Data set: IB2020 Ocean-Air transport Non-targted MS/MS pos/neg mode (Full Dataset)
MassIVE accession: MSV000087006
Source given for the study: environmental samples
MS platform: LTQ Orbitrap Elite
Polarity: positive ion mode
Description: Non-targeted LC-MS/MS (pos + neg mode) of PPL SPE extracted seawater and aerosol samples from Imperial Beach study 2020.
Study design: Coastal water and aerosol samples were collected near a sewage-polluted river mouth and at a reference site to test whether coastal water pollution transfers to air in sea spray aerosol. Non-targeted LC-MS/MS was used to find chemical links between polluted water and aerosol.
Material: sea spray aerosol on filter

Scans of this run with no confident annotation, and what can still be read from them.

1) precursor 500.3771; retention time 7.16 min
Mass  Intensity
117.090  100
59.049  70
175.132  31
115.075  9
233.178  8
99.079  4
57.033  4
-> Likely PPG (8), CC(O)COC(C)COC(C)COC(C)COC(C)COC(C)COC(C)COC(C)CO (C24H50O9, [M+NH4]+). Likely class: Organooxygen compounds.
Structure candidates for C24H50O9 [M+NH4]+, most likely first: PPG (8), CC(O)COC(C)COC(C)COC(C)COC(C)COC(C)COC(C)COC(C)CO 71%; CC(O)COC(C)COC(C)COC(C)COCC(C)OCC(C)OCC(C)OCC(C)O 6%; something else 23%
Peak formulas, by exact mass: m/z 57.033 C3H5O+; m/z 59.049 C3H7O+; m/z 99.079 C6H11O+; m/z 115.075 C6H11O2+; m/z 117.090 C6H13O2+; m/z 175.132 C9H19O3+

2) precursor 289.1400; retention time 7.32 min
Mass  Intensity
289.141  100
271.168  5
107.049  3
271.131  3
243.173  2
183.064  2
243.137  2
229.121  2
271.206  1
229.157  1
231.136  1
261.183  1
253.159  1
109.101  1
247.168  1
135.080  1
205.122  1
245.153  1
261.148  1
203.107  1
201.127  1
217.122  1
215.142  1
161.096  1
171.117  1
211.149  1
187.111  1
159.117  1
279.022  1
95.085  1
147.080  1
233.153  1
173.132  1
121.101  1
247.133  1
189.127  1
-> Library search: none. No formula scored well. Low-mass fragments fit 135.080 C9H11O+, 121.101 C9H13+, 109.101 C8H13+, 107.049 C7H7O+, 95.085 C7H11+.

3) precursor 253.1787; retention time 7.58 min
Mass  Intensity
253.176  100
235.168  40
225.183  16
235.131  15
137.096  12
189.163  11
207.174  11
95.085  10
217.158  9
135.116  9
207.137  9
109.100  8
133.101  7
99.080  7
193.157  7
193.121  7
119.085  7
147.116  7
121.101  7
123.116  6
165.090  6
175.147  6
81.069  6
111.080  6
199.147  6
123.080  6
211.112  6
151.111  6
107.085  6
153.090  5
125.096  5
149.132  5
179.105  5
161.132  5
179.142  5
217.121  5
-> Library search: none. No formula scored well. Precursor loses H2O to 235.168, CO to 225.183, CH2O2 to 207.174, CH2O2 + H2O to 189.163. Low-mass fragments fit 165.090 C10H13O2+, 151.111 C10H15O+, 149.132 C11H17+, 147.116 C11H15+, 137.096 C9H13O+, 135.116 C10H15+, 133.101 C10H13+, 125.096 C8H13O+, 123.116 C9H15+, 123.080 C8H11O+, 121.101 C9H13+, 119.085 C9H11+, 111.080 C7H11O+, 109.100 C8H13+, 107.085 C8H11+, 99.080 C6H11O+, 95.085 C7H11+, 81.069 C6H9+.

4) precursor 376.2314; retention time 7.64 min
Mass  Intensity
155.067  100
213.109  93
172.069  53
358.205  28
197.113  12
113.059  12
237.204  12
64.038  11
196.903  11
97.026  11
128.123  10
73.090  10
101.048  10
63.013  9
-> Ion formula probably C18H34NO7+. This ion alone may not settle the call.

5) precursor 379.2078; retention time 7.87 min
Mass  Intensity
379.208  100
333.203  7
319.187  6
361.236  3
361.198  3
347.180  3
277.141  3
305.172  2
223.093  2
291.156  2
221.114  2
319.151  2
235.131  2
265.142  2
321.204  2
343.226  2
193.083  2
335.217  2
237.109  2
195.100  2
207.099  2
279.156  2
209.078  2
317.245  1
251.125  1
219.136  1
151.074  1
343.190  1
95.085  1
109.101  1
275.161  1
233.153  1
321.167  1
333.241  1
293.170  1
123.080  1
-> Ion formula probably C19H32NaO6+.
Peak formulas, by exact mass: m/z 95.085 C7H11+; m/z 109.101 C8H13+; m/z 123.080 C8H11O+; m/z 151.074 C9H11O2+; m/z 193.083 C9H14NaO3+ (C10H18O3 lost); m/z 195.100 C11H15O3+ (C8H17NaO3 lost); m/z 209.078 C9H14NaO4+ (C10H18O2 lost); m/z 219.136 C14H19O2+ (C5H13NaO4 lost); m/z 221.114 C11H18NaO3+ (C8H14O3 lost); m/z 223.093 C10H16NaO4+ (C9H16O2 lost); m/z 233.153 C15H21O2+ (C4H11NaO4 lost); m/z 235.131 C14H19O3+ (C5H13NaO3 lost); m/z 237.109 C11H18NaO4+ (C8H14O2 lost); m/z 251.125 C12H20NaO4+ (C7H12O2 lost); m/z 265.142 C15H21O4+ (C4H11NaO2 lost); m/z 275.161 C15H24NaO3+ (C4H8O3 lost); m/z 277.141 C14H22NaO4+ (C5H10O2 lost); m/z 293.170 C15H26NaO4+ (C4H6O2 lost); m/z 319.151 C16H24NaO5+ (C3H8O lost); m/z 319.187 C17H28NaO4+ (C2H4O2 lost); m/z 321.204 C19H29O4+ (H3NaO2 lost); m/z 335.217 C18H32NaO4+ (CO2 lost); m/z 361.198 C19H30NaO5+ (H2O lost); m/z 379.208 C19H32NaO6+ precursor

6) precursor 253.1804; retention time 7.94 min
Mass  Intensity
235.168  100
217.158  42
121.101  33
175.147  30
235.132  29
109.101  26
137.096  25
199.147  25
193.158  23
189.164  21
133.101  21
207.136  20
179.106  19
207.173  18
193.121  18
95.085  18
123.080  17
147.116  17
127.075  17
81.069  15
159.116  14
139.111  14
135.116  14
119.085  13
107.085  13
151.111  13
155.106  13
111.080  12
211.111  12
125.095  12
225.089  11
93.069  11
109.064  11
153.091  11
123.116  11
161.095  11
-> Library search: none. No formula scored well. Precursor loses CH2O2 + H2O to 189.164. Low-mass fragments fit 155.106 C9H15O2+, 151.111 C10H15O+, 147.116 C11H15+, 139.111 C9H15O+, 137.096 C9H13O+, 135.116 C10H15+, 133.101 C10H13+, 127.075 C7H11O2+, 125.095 C8H13O+, 123.116 C9H15+, 123.080 C8H11O+, 121.101 C9H13+, 119.085 C9H11+, 111.080 C7H11O+, 109.101 C8H13+, 109.064 C7H9O+, 107.085 C8H11+, 95.085 C7H11+, 93.069 C7H9+, 81.069 C6H9+.

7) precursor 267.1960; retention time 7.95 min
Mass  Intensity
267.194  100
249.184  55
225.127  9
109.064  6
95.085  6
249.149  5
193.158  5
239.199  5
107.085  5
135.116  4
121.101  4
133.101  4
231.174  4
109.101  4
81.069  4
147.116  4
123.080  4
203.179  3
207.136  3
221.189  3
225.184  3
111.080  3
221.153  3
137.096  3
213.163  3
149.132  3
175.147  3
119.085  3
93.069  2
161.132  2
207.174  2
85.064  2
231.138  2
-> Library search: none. No formula scored well. Low-mass fragments fit 147.116 C11H15+, 135.116 C10H15+, 133.101 C10H13+, 123.080 C8H11O+, 121.101 C9H13+, 111.080 C7H11O+, 109.101 C8H13+, 109.064 C7H9O+, 107.085 C8H11+, 95.085 C7H11+, 81.069 C6H9+.

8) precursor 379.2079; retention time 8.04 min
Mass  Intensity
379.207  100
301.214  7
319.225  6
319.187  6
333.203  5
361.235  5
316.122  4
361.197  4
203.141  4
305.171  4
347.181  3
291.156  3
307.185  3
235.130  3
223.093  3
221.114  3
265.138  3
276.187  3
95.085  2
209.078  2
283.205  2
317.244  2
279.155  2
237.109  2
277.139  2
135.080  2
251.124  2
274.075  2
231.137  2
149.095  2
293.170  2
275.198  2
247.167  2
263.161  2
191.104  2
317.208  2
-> Ion formula probably C19H32NaO6+.
Peak formulas, by exact mass: m/z 95.085 C7H11+; m/z 135.080 C9H11O+; m/z 149.095 C10H13O+; m/z 191.104 C10H16NaO2+ (C9H16O4 lost); m/z 203.141 C14H19O+ (C5H13NaO5 lost); m/z 209.078 C9H14NaO4+ (C10H18O2 lost); m/z 221.114 C11H18NaO3+ (C8H14O3 lost); m/z 223.093 C10H16NaO4+ (C9H16O2 lost); m/z 235.130 C12H20NaO3+ (C7H12O3 lost); m/z 237.109 C11H18NaO4+ (C8H14O2 lost); m/z 247.167 C16H23O2+ (C3H9NaO4 lost); m/z 251.124 C12H20NaO4+ (C7H12O2 lost); m/z 263.161 C14H24NaO3+ (C5H8O3 lost); m/z 277.139 C14H22NaO4+ (C5H10O2 lost); m/z 279.155 C14H24NaO4+ (C5H8O2 lost); m/z 291.156 C15H24NaO4+ (C4H8O2 lost); m/z 293.170 C15H26NaO4+ (C4H6O2 lost); m/z 305.171 C16H26NaO4+ (C3H6O2 lost); m/z 317.208 C18H30NaO3+ (CH2O3 lost); m/z 319.187 C17H28NaO4+ (C2H4O2 lost); m/z 347.181 C18H28NaO5+ (CH4O lost); m/z 361.197 C19H30NaO5+ (H2O lost); m/z 379.207 C19H32NaO6+ precursor

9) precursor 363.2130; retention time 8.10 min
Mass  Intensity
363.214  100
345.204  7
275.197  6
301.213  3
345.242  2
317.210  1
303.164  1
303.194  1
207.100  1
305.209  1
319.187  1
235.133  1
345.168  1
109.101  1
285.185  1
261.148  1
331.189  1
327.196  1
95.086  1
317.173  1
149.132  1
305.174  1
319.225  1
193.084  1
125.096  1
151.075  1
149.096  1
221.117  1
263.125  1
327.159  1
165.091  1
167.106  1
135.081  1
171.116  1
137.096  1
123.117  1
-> Ion formula probably C19H32NaO5+.
Peak formulas, by exact mass: m/z 95.086 C7H11+; m/z 109.101 C8H13+; m/z 123.117 C9H15+; m/z 125.096 C8H13O+; m/z 135.081 C9H11O+; m/z 137.096 C9H13O+; m/z 149.096 C10H13O+; m/z 149.132 C11H17+; m/z 151.075 C9H11O2+; m/z 165.091 C10H13O2+ (C9H19NaO3 lost); m/z 167.106 C10H15O2+ (C9H17NaO3 lost); m/z 171.116 C13H15+ (C6H17NaO5 lost); m/z 193.084 C11H13O3+ (C8H19NaO2 lost); m/z 207.100 C12H15O3+ (C7H17NaO2 lost); m/z 221.117 C13H17O3+ (C6H15NaO2 lost); m/z 235.133 C14H19O3+ (C5H13NaO2 lost); m/z 261.148 C16H21O3+ (C3H11NaO2 lost); m/z 275.197 C16H28NaO2+ (C3H4O3 lost); m/z 301.213 C18H30NaO2+ (CH2O3 lost); m/z 303.194 C19H27O3+ (H5NaO2 lost); m/z 305.209 C19H29O3+ (H3NaO2 lost); m/z 319.187 C17H28NaO4+ (C2H4O lost); m/z 363.214 C19H32NaO5+ precursor

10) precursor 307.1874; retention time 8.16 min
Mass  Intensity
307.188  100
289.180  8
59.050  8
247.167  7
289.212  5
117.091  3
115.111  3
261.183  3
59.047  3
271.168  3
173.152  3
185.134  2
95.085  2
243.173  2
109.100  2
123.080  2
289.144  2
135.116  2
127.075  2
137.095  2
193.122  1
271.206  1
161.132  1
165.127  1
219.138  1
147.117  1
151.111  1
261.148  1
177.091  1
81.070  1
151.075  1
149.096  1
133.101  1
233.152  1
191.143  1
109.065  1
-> Likely formula C16H28O4 ([M+Na]+, ion C16H28NaO4+). This scan alone may not settle the call.
Peak formulas, by exact mass: m/z 59.050 C3H7O+; m/z 81.070 C6H9+; m/z 95.085 C7H11+; m/z 109.065 C7H9O+ (C9H19NaO3 lost); m/z 109.100 C8H13+ (C8H15NaO4 lost); m/z 115.111 C7H15O+ (C9H13NaO3 lost); m/z 117.091 C6H13O2+ (C10H15NaO2 lost); m/z 123.080 C8H11O+ (C8H17NaO3 lost); m/z 127.075 C7H11O2+ (C9H17NaO2 lost); m/z 133.101 C10H13+ (C6H15NaO4 lost); m/z 135.116 C10H15+ (C6H13NaO4 lost); m/z 137.095 C9H13O+ (C7H15NaO3 lost); m/z 147.117 C11H15+ (C5H13NaO4 lost); m/z 149.096 C10H13O+ (C6H15NaO3 lost); m/z 151.075 C9H11O2+ (C7H17NaO2 lost); m/z 151.111 C10H15O+ (C6H13NaO3 lost); m/z 161.132 C12H17+ (C4H11NaO4 lost); m/z 165.127 C11H17O+ (C5H11NaO3 lost); m/z 173.152 C10H21O2+ (C6H7NaO2 lost); m/z 191.143 C13H19O+ (C3H9NaO3 lost); m/z 193.122 C12H17O2+ (C4H11NaO2 lost); m/z 233.152 C15H21O2+ (CH7NaO2 lost); m/z 247.167 C16H23O2+ (H5NaO2 lost); m/z 307.188 C16H28NaO4+ precursor

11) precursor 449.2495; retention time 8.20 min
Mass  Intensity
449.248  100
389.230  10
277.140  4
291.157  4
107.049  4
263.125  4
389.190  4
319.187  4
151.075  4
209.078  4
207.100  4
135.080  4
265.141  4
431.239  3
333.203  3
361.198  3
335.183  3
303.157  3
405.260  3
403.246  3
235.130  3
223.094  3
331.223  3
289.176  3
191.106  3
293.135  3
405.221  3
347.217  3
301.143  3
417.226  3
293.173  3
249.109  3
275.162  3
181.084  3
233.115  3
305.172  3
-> Ion formula probably C23H38NaO7+.
Peak formulas, by exact mass: m/z 107.049 C7H7O+; m/z 135.080 C9H11O+; m/z 151.075 C9H11O2+; m/z 191.106 C12H15O2+; m/z 207.100 C12H15O3+; m/z 209.078 C9H14NaO4+; m/z 223.094 C10H16NaO4+; m/z 233.115 C12H18NaO3+; m/z 235.130 C12H20NaO3+; m/z 249.109 C12H18NaO4+; m/z 265.141 C15H21O4+ (C8H17NaO3 lost); m/z 275.162 C17H23O3+ (C6H15NaO4 lost); m/z 277.140 C14H22NaO4+ (C9H16O3 lost); m/z 289.176 C16H26NaO3+ (C7H12O4 lost); m/z 291.157 C17H23O4+ (C6H15NaO3 lost); m/z 293.135 C14H22NaO5+ (C9H16O2 lost); m/z 293.173 C17H25O4+ (C6H13NaO3 lost); m/z 305.172 C18H25O4+ (C5H13NaO3 lost); m/z 319.187 C17H28NaO4+ (C6H10O3 lost); m/z 331.223 C19H32NaO3+ (C4H6O4 lost); m/z 335.183 C19H27O5+ (C4H11NaO2 lost); m/z 347.217 C19H32NaO4+ (C4H6O3 lost); m/z 361.198 C19H30NaO5+ (C4H8O2 lost); m/z 389.230 C23H33O5+ (H5NaO2 lost); m/z 405.260 C22H38NaO5+ (CO2 lost); m/z 431.239 C23H36NaO6+ (H2O lost); m/z 449.248 C23H38NaO7+ precursor

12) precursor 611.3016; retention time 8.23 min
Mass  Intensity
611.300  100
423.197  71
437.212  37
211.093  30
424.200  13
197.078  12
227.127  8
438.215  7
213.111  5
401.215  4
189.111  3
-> Ion formula probably C29H48NaO12+.
Peak formulas, by exact mass: m/z 189.111 C9H17O4+; m/z 197.078 C8H14NaO4+; m/z 211.093 C9H16NaO4+; m/z 213.111 C11H17O4+; m/z 227.127 C12H19O4+; m/z 401.215 C20H33O8+; m/z 423.197 C20H32NaO8+ (C9H16O4 lost); m/z 437.212 C21H34NaO8+ (C8H14O4 lost); m/z 611.300 C29H48NaO12+ precursor

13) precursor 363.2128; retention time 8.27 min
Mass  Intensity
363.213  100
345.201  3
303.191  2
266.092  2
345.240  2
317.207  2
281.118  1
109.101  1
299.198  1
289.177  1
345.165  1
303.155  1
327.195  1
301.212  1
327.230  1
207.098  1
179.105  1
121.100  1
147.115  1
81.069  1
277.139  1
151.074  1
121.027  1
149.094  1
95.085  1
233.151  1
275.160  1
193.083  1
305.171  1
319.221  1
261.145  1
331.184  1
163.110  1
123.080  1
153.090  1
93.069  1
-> Likely formula C19H32O5 ([M+Na]+, ion C19H32NaO5+).
Peak formulas, by exact mass: m/z 81.069 C6H9+; m/z 93.069 C7H9+; m/z 95.085 C7H11+; m/z 109.101 C8H13+; m/z 121.027 C7H5O2+; m/z 121.100 C9H13+; m/z 123.080 C8H11O+; m/z 147.115 C11H15+; m/z 149.094 C10H13O+; m/z 151.074 C9H11O2+; m/z 153.090 C9H13O2+; m/z 163.110 C11H15O+; m/z 193.083 C9H14NaO3+ (C10H18O2 lost); m/z 207.098 C10H16NaO3+ (C9H16O2 lost); m/z 233.151 C13H22NaO2+ (C6H10O3 lost); m/z 261.145 C14H22NaO3+ (C5H10O2 lost); m/z 275.160 C15H24NaO3+ (C4H8O2 lost); m/z 277.139 C14H22NaO4+ (C5H10O lost); m/z 289.177 C16H26NaO3+ (C3H6O2 lost); m/z 299.198 C18H28NaO2+ (CH2O2 + H2O lost); m/z 301.212 C18H30NaO2+ (CH2O3 lost); m/z 303.155 C16H24NaO4+ (C3H8O lost); m/z 303.191 C17H28NaO3+ (C2H4O2 lost); m/z 305.171 C16H26NaO4+ (C3H6O lost); m/z 317.207 C18H30NaO3+ (CH2O2 lost); m/z 345.201 C19H30NaO4+ (H2O lost); m/z 363.213 C19H32NaO5+ precursor

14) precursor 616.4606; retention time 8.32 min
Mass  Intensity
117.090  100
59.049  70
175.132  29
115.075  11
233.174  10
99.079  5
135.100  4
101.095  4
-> Likely PPG (10), CC(O)COC(C)COC(C)COC(C)COC(C)COC(C)COC(C)COC(C)COC(C)COC(C)CO (C30H62O11, [M+NH4]+). Likely class: Organooxygen compounds.
Structure candidates for C30H62O11 [M+NH4]+, most likely first: PPG (10), CC(O)COC(C)COC(C)COC(C)COC(C)COC(C)COC(C)COC(C)COC(C)COC(C)CO 81%; CC(O)COC(C)COC(C)COC(C)COC(C)COCC(C)OCC(C)OCC(C)OCC(C)OCC(C)O 6%; something else 13%
Peak formulas, by exact mass: m/z 59.049 C3H7O+; m/z 99.079 C6H11O+; m/z 101.095 C6H13O+; m/z 115.075 C6H11O2+; m/z 117.090 C6H13O2+; m/z 175.132 C9H19O3+; m/z 233.174 C12H25O4+

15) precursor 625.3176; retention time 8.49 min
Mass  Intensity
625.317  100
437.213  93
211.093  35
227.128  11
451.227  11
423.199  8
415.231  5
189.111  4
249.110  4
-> Ion formula probably C30H50NaO12+.
Peak formulas, by exact mass: m/z 189.111 C9H17O4+; m/z 211.093 C9H16NaO4+; m/z 227.128 C12H19O4+; m/z 249.110 C12H18NaO4+; m/z 415.231 C21H35O8+; m/z 423.199 C22H31O8+; m/z 437.213 C21H34NaO8+ (C9H16O4 lost); m/z 451.227 C22H36NaO8+ (C8H14O4 lost); m/z 625.317 C30H50NaO12+ precursor
